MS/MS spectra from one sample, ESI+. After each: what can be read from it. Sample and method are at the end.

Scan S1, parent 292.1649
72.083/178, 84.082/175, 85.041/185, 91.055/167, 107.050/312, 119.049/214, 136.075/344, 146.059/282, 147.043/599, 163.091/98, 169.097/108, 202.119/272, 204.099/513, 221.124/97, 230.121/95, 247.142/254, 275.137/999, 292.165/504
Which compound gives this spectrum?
Likely formula C15H21N3O3 ([M+H]+, ion C15H22N3O3+). RT = 1.6 min

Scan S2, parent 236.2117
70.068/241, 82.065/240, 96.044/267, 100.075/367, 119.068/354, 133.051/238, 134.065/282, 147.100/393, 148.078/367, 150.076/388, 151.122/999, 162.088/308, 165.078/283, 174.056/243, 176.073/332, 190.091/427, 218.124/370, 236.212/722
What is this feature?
Small ions: 82.065 C5H8N+. RT = 1.6 min

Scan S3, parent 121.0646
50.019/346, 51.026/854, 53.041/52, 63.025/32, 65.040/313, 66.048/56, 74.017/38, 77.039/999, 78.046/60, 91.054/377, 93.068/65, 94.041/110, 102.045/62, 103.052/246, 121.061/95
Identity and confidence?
Ion formula C8H9O+; adduct and structure open. This ion alone may not settle the call. RT = 1.6 min

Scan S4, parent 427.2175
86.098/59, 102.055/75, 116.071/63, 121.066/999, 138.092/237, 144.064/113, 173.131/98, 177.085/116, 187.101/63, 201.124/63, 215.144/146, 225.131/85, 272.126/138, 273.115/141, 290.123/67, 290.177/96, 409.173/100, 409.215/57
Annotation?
Small ions: 138.092 C8H12NO+, 121.066 C8H9O+, 116.071 C5H10NO2+, 102.055 C4H8NO2+. RT = 1.6 min

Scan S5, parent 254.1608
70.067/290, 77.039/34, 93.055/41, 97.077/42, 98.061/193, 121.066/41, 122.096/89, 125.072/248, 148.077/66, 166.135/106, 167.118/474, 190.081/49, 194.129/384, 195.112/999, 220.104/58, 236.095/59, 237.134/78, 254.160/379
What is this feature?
Tentatively Verpacamide A, NC(N)=NCCCC1NC(=O)C2CCCN2C1=O or a related isomer (C11H19N5O2, [M+H]+). Likely class: Carboxylic acids and derivatives. RT = 1.6 min.
Candidates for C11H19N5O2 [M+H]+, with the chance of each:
- 56% Verpacamide A, NC(N)=NCCCC1NC(=O)C2CCCN2C1=O
- 44% other
Peaks:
- 97.077: C5H9N2+
- 98.061: C5H8NO+
- 121.066: C8H9O+
- 122.096: C8H12N+
- 125.072: C6H9N2O+
- 148.077: C9H10NO+
- 166.135: C9H16N3+ loss of C2H4N2O2
- 167.118: C9H15N2O+ loss of C2H5N3O
- 194.129: C10H16N3O+ loss of CH4N2O
- 195.112: C10H15N2O2+ loss of CH5N3
- 237.134: C11H17N4O2+ loss of NH3
- 254.160: C11H20N5O2+ (precursor)

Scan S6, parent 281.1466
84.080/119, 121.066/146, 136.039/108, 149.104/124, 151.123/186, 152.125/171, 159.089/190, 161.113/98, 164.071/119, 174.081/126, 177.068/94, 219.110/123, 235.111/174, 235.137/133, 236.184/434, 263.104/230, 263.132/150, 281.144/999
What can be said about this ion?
Neutral losses: C5H8O4 to 149.104. Small ions: 84.080 C5H10N+. Commonly read as 84.080 (lysine or pipecolate immonium), though other structures fit. RT = 1.6 min

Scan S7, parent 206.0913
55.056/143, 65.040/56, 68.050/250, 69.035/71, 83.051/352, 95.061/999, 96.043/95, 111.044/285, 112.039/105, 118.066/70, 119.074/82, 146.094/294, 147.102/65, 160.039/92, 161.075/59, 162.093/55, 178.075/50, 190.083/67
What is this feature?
Small ions: 118.066 C8H8N+, 112.039 C5H6NO2+, 95.061 C5H7N2+, 68.050 C4H6N+. RT = 1.6 min

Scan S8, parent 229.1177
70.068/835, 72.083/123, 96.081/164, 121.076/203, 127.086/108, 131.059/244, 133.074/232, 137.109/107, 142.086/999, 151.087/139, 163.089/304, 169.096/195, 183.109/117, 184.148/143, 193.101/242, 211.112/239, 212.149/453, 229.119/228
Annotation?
Likely formula C10H16N2O4 ([M+H]+, ion C10H17N2O4+). RT = 1.6 min

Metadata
Source given for the study: vinegar
MS platform: Agilent 5977B,  TripleTOF5600
This injection: material: commercial vinegar
Dataset: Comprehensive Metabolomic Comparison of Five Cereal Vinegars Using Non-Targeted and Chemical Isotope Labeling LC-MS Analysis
